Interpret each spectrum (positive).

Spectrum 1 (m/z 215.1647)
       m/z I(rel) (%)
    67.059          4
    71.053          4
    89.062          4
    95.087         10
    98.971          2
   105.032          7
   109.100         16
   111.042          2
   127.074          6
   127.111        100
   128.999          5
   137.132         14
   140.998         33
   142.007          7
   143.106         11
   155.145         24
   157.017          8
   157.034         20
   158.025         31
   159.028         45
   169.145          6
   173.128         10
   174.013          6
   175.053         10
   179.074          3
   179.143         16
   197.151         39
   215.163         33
Best ion formula, uncertain: C12H23O3+. RT = 18.2 min

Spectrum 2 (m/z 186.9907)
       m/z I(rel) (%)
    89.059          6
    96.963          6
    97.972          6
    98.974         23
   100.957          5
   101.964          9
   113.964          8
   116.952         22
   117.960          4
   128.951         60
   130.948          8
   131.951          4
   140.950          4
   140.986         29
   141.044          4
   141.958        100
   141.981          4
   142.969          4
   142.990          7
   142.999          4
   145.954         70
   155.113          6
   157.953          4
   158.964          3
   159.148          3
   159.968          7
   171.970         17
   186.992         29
Reads as inorganic or metal-containing ion. (p = 0.80). RT = 18.3 min

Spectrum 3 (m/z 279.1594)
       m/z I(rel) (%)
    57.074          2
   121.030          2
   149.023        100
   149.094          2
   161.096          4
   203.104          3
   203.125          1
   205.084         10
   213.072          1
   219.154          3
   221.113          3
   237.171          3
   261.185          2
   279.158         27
Tentatively Dibutyl phthalate, CCCCOC(=O)c1ccccc1C(=O)OCCCC or a related isomer (C16H22O4, [M+H]+). Class: Benzene and substituted derivatives. (p = 0.60). RT = 18.3 min.
Candidates for C16H22O4 [M+H]+, with the chance of each: Dibutyl phthalate, CCCCOC(=O)c1ccccc1C(=O)OCCCC, p=35%; Diisobutyl phthalate, CC(C)COC(=O)c1ccccc1C(=O)OCC(C)C, p=8%; Butyl isobutyl phthalate, CCCCOC(=O)c1ccccc1C(=O)OCC(C)C, p=7%; Octyl hydrogen phthalate, CCCCCCCCOC(=O)c1ccccc1C(=O)O, p=7%; something else, p=43%
Assigned peaks: 149.023 C8H5O3+; 205.084 C12H13O3+; 279.158 C16H23O4+ precursor

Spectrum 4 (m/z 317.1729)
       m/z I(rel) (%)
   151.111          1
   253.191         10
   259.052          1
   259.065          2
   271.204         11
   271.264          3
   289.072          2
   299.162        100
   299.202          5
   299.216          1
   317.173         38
Best ion formula, uncertain: C17H26NaO4+. (p = 0.65). RT = 18.3 min.
Candidates for C17H26O4 [M+Na]+, with the chance of each: 2-decyl-4,6-dihydroxybenzoic acid, CCCCCCCCCCc1cc(O)cc(O)c1C(=O)O, p=12%; CCCCCCCCCc1cc(OC)cc(O)c1C(=O)O (in silico), p=8%; 4-decyl-2,3-dihydroxybenzoic acid, CCCCCCCCCCc1ccc(C(=O)O)c(O)c1O, p=7%; 2-hydroxy-6-(10-hydroxydecyl)benzoic acid, O=C(O)c1c(O)cccc1CCCCCCCCCCO, p=4%; 3-decyl-2,6-dihydroxybenzoic acid, CCCCCCCCCCc1ccc(O)c(C(=O)O)c1O, p=3%; something else, p=66%
Assigned peaks: 299.162 C17H24NaO3+; 317.173 C17H26NaO4+ precursor

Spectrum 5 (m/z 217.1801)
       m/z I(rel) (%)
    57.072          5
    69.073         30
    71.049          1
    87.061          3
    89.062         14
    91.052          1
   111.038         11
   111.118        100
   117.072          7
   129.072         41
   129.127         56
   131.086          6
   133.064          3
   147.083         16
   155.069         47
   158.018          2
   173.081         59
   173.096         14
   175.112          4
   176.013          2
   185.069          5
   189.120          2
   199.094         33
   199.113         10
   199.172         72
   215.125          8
Best ion formula, uncertain: C12H25O3+. Another ion of the same compound would help confirm this. RT = 18.4 min

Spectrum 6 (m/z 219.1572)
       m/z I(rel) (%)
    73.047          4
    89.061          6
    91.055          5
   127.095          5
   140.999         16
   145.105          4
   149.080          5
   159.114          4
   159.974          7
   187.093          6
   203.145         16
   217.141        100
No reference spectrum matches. No confident formula. RT = 18.4 min

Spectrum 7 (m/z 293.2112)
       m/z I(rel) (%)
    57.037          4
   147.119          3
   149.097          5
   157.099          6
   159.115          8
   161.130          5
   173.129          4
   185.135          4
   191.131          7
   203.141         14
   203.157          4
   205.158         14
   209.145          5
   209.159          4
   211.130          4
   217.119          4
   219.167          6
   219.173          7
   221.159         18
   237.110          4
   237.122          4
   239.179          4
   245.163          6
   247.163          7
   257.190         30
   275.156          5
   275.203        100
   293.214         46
Likely formula C18H28O3 ([M+H]+, ion C18H29O3+). (p = 0.85). RT = 18.4 min.
Assigned peaks: 149.097 C10H13O+; 205.158 C14H21O+; 219.173 C15H23O+; 239.179 C18H23+; 257.190 C18H25O+; 275.203 C18H27O2+; 293.214 C18H29O3+ precursor

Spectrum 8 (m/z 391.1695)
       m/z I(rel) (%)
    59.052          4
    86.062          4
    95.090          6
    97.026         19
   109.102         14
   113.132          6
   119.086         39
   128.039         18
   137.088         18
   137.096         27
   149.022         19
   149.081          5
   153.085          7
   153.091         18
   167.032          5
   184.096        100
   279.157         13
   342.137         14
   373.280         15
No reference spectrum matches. No confident formula. Small ions: 119.086 C9H11+, 113.132 C8H17+, 109.102 C8H13+. RT = 18.4 min

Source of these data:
Instrument: TripleTOF 5600
Study design: Aspergillus sydowii was grown at optimal (1 M) and saturated (5.13 M) NaCl to study the metabolome under hypersaline stress. Culture supernatants were compared with their matching salt media controls without the fungus.
Material: culture medium
Method: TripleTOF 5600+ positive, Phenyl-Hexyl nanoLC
Treatment: 5.13 M NaCl
Run type: medium control
Project: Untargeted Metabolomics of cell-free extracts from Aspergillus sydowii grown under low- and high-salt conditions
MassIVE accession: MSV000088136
